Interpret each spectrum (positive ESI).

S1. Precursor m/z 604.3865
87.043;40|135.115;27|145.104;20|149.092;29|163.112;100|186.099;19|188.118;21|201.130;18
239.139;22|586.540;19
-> By mass alone: 87.043 C4H7O2+. Formula: undetermined. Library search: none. Observed at 180 s.

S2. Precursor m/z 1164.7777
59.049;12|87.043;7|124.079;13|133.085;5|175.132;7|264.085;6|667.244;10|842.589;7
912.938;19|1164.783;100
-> By mass alone: 87.043 C4H7O2+, 59.049 C3H7O+. Formula: undetermined. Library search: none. Observed at 189 s.

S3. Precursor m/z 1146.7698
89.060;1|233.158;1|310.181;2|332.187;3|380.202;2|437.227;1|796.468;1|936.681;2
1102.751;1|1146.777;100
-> By mass alone: 89.060 C4H9O2+. Formula: undetermined. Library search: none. Observed at 197 s.

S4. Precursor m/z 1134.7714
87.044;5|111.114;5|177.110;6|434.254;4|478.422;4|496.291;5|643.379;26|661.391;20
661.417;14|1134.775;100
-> By mass alone: 87.044 C4H7O2+. Formula: undetermined. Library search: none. Observed at 201 s.

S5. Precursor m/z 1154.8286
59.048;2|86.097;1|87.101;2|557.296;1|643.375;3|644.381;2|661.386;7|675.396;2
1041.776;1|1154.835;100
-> By mass alone: 86.097 C5H12N+, 59.048 C3H7O+. Formula: undetermined. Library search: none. Observed at 215 s.

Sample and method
Source: Antarctic bacteria
Acquired on: Agilent QTOF
Preparation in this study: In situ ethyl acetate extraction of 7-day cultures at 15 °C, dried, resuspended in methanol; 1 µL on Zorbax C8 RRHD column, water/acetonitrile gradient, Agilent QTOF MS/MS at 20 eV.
Sample: treatment: sodium nitroprusside (SNP)
Data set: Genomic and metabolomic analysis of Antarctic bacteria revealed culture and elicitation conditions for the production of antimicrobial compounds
Keywords: Metabolome, Antarctic, Bacteria
Accession: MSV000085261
